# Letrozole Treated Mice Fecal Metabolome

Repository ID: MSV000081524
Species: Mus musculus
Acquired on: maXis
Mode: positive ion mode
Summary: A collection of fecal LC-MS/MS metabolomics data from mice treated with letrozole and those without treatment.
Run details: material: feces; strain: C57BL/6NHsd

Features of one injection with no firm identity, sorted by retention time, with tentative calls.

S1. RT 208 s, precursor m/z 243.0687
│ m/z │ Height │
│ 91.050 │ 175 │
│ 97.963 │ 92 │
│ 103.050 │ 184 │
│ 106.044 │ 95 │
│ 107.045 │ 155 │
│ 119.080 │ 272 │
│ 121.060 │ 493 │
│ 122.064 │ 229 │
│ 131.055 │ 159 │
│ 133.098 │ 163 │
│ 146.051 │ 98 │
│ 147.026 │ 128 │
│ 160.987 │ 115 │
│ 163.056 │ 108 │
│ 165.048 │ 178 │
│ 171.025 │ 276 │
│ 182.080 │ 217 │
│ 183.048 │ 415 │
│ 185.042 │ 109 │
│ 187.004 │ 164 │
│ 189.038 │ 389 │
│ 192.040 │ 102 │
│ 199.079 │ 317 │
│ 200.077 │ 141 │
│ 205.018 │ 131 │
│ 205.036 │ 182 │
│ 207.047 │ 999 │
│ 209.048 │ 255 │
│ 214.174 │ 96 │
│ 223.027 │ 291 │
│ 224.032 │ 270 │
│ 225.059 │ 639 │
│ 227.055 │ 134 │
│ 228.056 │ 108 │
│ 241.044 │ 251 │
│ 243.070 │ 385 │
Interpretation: Precursor loses 2 H2O to 207.047, C4H8 to 187.004. Small ions: 119.080 C4H11N2O2+. Formula: undetermined. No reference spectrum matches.

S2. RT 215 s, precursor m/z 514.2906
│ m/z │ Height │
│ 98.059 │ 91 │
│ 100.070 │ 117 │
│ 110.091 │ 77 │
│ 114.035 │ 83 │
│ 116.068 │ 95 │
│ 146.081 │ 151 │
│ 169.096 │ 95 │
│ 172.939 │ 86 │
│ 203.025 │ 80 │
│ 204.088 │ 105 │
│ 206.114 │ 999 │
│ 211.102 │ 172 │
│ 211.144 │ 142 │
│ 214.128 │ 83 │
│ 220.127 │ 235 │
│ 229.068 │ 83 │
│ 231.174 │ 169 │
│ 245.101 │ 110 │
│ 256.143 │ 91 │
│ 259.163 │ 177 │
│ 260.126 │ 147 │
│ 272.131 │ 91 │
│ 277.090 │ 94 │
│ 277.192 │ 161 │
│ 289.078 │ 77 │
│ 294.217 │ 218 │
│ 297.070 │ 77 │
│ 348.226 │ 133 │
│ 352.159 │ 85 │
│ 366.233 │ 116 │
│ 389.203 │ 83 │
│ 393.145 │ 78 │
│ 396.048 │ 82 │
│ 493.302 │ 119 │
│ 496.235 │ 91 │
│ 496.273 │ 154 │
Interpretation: Small ions: 116.068 C5H10NO2+. Candidate ion formulas, none certain: C26H45NO7P+, score 0.39; C24H46NNaO7P+, score 0.17. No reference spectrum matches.

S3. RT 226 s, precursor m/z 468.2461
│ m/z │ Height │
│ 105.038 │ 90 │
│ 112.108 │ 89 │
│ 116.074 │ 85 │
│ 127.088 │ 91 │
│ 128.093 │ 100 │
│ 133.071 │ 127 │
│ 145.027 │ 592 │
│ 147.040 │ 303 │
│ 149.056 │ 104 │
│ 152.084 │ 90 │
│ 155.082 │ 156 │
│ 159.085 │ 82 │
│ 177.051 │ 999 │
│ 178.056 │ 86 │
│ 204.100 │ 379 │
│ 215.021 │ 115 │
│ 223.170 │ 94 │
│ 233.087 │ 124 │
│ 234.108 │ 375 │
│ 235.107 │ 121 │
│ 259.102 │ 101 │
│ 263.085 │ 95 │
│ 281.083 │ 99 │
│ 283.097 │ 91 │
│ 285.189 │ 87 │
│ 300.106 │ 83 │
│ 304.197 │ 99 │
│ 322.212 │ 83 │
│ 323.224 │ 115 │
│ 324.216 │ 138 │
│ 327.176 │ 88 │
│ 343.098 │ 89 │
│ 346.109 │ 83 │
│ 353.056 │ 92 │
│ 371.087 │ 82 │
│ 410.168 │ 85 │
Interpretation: [M+H]+ of C26H33N3O5; a weak lead is COc1cc(C=CC(=O)NCCCCNCCCNC(=O)C=Cc2ccc(O)cc2)ccc1O or something close to it. This scan alone may not settle the call. (p = 0.50).
Candidates for C26H33N3O5 [M+H]+, with the chance of each: COc1cc(C=CC(=O)NCCCCNCCCNC(=O)C=Cc2ccc(O)cc2)ccc1O: 0.06; COc1cc(C=CC(=O)N(CCCCN)CCCNC(=O)C=Cc2ccc(O)cc2)ccc1O: 0.05; COc1cc(C=CC(=O)N(CCCN)CCCCNC(=O)C=Cc2ccc(O)cc2)ccc1O: 0.03; COc1cc(C=CC(=O)NCCCNCCCCNC(=O)C=Cc2ccc(O)cc2)ccc1O: 0.03; other: 0.83
Peak assignments: 145.027 C9H5O2+; 147.040 C4H7N2O4+; 149.056 C7H7N3O+•; 177.051 C8H7N3O2+•; 204.100 C12H14NO2+; 235.107 C15H13N3+•; 304.197 C17H26N3O2+; 322.212 C22H28NO+; 410.168 C22H24N3O5+ (C4H10 lost)

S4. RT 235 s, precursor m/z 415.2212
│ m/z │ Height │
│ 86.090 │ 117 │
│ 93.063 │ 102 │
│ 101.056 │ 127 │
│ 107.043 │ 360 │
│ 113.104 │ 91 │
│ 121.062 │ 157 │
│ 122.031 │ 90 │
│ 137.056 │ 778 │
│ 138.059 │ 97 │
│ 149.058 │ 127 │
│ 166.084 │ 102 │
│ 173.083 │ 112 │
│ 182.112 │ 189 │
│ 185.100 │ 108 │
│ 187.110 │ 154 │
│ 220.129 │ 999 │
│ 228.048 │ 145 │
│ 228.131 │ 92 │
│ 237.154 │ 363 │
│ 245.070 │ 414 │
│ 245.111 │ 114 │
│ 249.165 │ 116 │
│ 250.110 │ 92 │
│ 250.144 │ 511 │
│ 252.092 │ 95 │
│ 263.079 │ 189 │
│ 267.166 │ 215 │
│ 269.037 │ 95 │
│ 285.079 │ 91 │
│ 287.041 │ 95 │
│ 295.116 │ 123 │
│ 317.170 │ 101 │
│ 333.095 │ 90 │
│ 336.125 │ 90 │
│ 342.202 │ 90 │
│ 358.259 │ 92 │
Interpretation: Tentative composition C23H31N2O5+. (p = 0.59).
Peak assignments: 107.043 C2H7N2O3+; 149.058 C9H9O2+; 166.084 C9H12NO2+; 187.110 C13H15O+; 245.111 C10H17N2O5+; 250.144 C17H18N2+•; 267.166 C14H23N2O3+; 295.116 C18H17NO3+•; 317.170 C19H25O4+ (C4H6N2O lost); 342.202 C21H28NO3+ (C2H3NO2 lost)

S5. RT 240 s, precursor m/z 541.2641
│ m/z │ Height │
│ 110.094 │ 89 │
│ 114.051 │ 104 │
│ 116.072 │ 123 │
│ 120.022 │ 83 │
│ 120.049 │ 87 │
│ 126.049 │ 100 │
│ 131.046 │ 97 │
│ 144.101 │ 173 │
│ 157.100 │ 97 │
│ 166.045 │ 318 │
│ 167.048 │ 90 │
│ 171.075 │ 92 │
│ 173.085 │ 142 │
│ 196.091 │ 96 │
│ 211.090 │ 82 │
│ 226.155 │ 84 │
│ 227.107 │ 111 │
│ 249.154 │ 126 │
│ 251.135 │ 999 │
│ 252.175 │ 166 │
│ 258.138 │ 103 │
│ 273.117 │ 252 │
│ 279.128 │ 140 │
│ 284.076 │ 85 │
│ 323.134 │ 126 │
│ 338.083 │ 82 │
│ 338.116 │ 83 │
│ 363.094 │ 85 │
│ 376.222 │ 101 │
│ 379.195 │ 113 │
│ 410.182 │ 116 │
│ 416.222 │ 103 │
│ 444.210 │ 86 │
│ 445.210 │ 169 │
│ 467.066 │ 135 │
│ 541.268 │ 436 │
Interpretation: Small ions: 157.100 C12H13+, 144.101 C7H14NO2+. Formula: undetermined. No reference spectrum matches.

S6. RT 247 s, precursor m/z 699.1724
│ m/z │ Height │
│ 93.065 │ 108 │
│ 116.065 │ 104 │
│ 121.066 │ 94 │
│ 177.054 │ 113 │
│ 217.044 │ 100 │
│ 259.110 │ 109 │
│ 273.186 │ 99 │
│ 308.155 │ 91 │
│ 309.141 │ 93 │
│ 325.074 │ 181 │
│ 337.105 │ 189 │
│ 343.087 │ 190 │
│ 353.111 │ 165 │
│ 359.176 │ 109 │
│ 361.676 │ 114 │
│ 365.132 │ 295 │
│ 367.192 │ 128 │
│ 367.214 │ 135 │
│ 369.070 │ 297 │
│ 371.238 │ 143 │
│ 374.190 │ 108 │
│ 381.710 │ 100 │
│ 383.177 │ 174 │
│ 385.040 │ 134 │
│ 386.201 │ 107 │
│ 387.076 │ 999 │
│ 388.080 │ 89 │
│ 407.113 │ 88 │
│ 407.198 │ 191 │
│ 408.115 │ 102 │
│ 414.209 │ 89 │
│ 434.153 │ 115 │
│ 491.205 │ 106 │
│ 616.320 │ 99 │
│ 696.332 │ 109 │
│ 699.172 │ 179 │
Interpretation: Tentative composition C30H35O19+. This scan alone may not settle the call.

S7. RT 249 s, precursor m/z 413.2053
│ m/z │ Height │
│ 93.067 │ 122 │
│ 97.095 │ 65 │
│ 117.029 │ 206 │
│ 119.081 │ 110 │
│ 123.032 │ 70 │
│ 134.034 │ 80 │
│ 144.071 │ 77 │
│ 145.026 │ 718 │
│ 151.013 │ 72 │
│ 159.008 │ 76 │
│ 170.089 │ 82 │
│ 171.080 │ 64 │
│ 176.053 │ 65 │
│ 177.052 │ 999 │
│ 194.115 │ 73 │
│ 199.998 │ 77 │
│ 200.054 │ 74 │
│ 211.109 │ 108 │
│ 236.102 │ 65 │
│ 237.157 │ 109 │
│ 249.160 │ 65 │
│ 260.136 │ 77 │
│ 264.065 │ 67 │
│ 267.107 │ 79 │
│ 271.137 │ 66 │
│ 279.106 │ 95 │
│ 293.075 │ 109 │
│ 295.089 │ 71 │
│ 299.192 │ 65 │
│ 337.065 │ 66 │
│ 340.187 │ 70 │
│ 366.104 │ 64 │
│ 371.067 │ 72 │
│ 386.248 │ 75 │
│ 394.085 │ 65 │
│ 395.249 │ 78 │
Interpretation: Ion C23H29N2O5+, likely [M+H]+ of C23H28N2O5; structure open. (p = 0.81).
Peak assignments: 117.029 C3H5N2O3+; 119.081 C4H11N2O2+; 145.026 C9H5O2+; 176.053 C6H10NO5+; 177.052 C10H9O3+; 194.115 C11H16NO2+; 200.054 C8H10NO5+; 211.109 C15H15O+; 237.157 C13H21N2O2+; 249.160 C19H21+; 340.187 C21H26NO3+ (C2H3NO2 lost)

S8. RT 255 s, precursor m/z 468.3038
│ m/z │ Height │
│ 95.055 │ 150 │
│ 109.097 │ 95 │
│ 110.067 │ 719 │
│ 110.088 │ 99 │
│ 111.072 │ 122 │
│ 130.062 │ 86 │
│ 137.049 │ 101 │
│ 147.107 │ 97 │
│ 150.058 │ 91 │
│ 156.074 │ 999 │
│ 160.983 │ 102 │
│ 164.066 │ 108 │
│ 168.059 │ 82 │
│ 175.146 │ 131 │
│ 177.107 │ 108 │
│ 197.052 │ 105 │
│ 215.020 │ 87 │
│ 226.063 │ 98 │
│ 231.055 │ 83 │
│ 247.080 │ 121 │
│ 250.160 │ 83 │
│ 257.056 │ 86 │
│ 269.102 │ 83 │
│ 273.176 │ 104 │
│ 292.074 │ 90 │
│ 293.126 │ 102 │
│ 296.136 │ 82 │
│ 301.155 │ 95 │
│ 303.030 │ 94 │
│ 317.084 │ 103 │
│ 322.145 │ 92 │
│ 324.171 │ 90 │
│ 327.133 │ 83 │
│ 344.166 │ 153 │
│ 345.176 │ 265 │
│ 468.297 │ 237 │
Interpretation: Tentative composition C24H42N3O6+.

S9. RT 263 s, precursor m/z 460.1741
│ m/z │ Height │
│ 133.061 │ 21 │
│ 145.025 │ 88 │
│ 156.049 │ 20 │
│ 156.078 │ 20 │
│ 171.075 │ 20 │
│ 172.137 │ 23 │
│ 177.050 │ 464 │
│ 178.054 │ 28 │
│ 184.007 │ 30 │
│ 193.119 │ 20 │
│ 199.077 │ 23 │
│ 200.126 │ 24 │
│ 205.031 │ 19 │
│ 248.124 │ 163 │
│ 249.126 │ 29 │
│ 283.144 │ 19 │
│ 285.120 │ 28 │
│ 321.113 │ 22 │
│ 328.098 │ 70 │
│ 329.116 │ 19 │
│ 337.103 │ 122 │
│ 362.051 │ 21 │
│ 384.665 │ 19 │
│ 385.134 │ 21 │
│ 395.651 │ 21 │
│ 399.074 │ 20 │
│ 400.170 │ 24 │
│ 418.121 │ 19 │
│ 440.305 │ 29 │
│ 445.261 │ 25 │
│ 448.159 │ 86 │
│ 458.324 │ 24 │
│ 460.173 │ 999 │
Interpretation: Candidate ion formulas, none certain: C19H30N3O8S+, score 0.08. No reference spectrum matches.

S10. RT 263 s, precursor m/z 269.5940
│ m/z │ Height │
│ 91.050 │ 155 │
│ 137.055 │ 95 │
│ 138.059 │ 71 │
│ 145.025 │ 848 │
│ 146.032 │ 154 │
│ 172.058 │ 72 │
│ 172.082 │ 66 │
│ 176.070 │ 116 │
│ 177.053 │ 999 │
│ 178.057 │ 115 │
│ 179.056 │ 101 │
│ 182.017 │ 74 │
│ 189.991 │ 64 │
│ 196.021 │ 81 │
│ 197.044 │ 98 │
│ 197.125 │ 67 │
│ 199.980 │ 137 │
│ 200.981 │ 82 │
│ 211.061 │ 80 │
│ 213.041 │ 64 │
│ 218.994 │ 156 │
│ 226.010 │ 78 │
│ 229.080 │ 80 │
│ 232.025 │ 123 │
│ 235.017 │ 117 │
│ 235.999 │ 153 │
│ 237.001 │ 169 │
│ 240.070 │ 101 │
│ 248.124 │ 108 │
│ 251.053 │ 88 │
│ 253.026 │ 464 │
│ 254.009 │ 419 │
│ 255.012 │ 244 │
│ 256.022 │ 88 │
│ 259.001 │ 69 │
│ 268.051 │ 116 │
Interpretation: Formula: undetermined. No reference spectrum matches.

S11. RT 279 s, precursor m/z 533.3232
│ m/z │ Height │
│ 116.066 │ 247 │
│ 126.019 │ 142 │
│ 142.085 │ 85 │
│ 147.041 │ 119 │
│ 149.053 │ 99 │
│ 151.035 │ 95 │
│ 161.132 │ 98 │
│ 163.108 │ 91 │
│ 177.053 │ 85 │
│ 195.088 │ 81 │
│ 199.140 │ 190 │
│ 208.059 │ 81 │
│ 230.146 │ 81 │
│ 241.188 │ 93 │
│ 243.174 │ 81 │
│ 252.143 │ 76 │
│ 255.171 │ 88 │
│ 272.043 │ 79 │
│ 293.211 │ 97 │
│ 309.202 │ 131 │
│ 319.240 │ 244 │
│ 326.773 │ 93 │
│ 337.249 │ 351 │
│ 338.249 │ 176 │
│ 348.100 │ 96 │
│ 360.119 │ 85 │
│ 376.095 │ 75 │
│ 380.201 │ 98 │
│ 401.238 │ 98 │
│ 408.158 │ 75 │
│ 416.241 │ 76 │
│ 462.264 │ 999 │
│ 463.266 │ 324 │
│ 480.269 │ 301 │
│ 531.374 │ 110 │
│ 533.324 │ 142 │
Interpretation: Likely Taurocholic acid, CC(CCC(=O)NCCS(=O)(=O)O)C1CCC2C3C(O)CC4CC(O)CCC4(C)C3CC(O)C12C or a close isomer (C26H45NO7S, [M+NH4]+). Likely class: Steroids and steroid derivatives. (p = 0.87).
Candidates for C26H45NO7S [M+NH4]+, with the chance of each: Taurocholic acid, CC(CCC(=O)NCCS(=O)(=O)O)C1CCC2C3C(O)CC4CC(O)CCC4(C)C3CC(O)C12C: 0.27; CC(CCC(=O)NCCS(=O)(=O)O)C1CCC2C3(O)CCC4CC(O)CCC4(C)C3CC(O)C12C: 0.12; CC(CCC(=O)NCCS(=O)(=O)O)C1CCC2C3C(O)CC4CC(O)CCC4(C)C3(O)CCC12C: 0.06; CC(CCC(=O)NCCS(=O)(=O)O)C1CCC2C3CC(O)C4CC(O)CCC4(C)C3CC(O)C12C: 0.04; other: 0.51
Peak assignments: 142.085 C7H12NO2+; 147.041 C9H7O2+; 149.053 C4H9N2O4+; 161.132 C12H17+; 177.053 C10H9O3+; 208.059 C10H10NO4+; 241.188 C13H25N2O2+; 243.174 C14H27OS+; 255.171 C18H23O+; 293.211 C15H33O3S+; 309.202 C18H29O4+; 401.238 C23H33N2O4+; 416.241 C21H38NO5S+; 462.264 C26H40NO4S+ (H9NO3 lost); 480.269 C26H42NO5S+ (2 H2O + NH3 lost); 533.324 C26H49N2O7S+ (precursor)

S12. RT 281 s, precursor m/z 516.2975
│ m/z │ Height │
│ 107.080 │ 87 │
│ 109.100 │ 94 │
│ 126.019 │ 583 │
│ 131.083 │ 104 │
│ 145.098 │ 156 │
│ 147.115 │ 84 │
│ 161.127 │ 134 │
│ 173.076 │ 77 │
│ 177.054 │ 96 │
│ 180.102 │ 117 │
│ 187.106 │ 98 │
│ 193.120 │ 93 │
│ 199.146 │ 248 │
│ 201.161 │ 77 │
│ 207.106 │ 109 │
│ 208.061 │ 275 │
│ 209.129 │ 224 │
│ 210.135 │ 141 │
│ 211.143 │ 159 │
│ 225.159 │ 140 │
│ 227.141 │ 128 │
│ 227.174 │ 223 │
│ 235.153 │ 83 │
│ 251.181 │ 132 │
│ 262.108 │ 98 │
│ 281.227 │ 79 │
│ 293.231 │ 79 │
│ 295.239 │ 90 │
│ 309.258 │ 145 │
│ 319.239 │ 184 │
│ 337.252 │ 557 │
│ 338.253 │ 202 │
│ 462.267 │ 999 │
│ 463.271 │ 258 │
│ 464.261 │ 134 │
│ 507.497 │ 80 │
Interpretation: Composition C26H46NO7S+; not identified further.

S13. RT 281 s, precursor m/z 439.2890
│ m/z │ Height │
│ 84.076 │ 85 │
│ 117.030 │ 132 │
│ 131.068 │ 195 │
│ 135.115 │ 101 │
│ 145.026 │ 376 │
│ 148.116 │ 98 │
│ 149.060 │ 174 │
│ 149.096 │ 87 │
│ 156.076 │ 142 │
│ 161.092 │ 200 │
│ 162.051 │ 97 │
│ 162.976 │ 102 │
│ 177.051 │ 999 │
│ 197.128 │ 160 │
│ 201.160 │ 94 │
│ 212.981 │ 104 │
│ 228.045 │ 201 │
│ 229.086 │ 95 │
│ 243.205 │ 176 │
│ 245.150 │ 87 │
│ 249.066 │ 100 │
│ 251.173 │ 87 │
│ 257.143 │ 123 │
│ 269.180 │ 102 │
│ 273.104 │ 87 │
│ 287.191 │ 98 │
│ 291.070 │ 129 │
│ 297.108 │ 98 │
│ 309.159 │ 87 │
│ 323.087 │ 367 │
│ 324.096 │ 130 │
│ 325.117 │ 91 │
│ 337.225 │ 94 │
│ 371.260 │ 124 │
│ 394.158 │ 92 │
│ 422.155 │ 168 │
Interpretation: Composition C21H43O9+; not identified further. Another ion of the same compound would help confirm this. Much of the strong signal is not assigned to this ion.

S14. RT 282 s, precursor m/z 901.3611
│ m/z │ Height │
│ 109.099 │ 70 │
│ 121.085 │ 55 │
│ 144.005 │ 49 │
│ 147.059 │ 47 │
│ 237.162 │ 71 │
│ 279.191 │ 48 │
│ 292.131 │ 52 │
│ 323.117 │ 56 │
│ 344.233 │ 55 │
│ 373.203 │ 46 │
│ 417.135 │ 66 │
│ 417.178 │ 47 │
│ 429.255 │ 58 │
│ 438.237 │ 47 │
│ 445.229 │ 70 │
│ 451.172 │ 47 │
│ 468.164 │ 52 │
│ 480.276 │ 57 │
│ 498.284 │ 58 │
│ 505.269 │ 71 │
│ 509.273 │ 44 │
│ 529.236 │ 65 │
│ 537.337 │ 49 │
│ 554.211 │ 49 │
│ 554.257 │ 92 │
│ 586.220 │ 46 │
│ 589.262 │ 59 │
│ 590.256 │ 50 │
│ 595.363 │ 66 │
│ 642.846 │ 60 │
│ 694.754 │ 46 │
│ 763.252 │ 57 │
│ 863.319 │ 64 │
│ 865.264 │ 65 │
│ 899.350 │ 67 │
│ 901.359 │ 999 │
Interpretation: Tentative composition C48H54N4NaO12+. Another ion of the same compound would help confirm this. (p = 0.72).
Peak assignments: 109.099 C8H13+; 121.085 C5H13O3+; 237.162 C18H21+; 292.131 C19H18NO2+; 901.359 C48H54N4NaO12+ (precursor)

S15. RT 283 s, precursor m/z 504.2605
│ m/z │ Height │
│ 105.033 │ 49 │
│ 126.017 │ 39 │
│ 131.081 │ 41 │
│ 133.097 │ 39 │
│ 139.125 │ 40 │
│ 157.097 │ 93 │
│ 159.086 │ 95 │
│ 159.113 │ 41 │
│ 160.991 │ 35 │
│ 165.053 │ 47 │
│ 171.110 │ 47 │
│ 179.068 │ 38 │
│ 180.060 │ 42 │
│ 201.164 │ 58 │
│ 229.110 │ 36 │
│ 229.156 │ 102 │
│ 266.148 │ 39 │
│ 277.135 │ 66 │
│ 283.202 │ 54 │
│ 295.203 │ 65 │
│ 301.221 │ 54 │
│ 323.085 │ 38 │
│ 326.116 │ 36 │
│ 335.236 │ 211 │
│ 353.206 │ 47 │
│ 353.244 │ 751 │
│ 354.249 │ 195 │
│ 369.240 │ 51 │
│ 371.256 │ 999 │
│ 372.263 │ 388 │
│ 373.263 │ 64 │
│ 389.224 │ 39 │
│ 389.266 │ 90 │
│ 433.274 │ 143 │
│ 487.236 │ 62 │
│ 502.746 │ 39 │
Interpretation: Tentative composition C24H42NO8S+. Likely class: Steroids and steroid derivatives. (p = 0.60).
Candidates for C24H38O8S [M+NH4]+, with the chance of each: CC(CCC(=O)O)C1CCC2C3C(OS(=O)(=O)O)CC4CC(=O)CCC4(C)C3CC(O)C12C: 0.10; other: 0.90
Peak assignments: 105.033 C7H5O+; 165.053 C9H9O3+; 201.164 C12H25S+; 229.156 C16H21O+; 295.203 C21H27O+; 335.236 C21H35OS+; 353.206 C23H29O3+; 369.240 C21H37O3S+; 371.256 C21H39O3S+; 389.266 C21H41O4S+; 433.274 C22H41O8+ (C2HNS lost)

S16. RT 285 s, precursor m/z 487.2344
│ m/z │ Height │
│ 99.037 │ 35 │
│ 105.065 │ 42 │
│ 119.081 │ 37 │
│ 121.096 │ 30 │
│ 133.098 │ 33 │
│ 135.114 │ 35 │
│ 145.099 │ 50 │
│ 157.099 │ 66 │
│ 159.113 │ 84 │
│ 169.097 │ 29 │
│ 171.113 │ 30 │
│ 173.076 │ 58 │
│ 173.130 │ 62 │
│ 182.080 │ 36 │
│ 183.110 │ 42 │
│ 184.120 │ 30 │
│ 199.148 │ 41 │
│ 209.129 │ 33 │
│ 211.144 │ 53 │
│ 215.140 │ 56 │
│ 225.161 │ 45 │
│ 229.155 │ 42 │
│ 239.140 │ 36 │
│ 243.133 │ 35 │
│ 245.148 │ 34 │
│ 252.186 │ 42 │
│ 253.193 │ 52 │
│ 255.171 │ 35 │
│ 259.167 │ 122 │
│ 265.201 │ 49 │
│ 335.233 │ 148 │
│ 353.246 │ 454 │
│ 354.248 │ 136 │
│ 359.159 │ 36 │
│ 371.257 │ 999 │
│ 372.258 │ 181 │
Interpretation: Tentative composition C24H39O8S+. Likely class: Steroids and steroid derivatives. (p = 0.77).
Candidates for C24H38O8S [M+H]+, with the chance of each: CC(CCC(=O)O)C1CCC2C3C(OS(=O)(=O)O)CC4CC(=O)CCC4(C)C3CC(O)C12C: 0.22; CC(CCC(=O)O)C1CCC2C3C(O)C=C4CC(OS(=O)(=O)O)CCC4(C)C3CC(O)C12C (in silico): 0.03; other: 0.75
Peak assignments: 145.099 C11H13+; 157.099 C12H13+; 173.130 C13H17+; 215.140 C15H19O+; 225.161 C17H21+; 229.155 C16H21O+; 253.193 C19H25+; 259.167 C17H23O2+; 353.246 C21H37O2S+; 371.257 C21H39O3S+
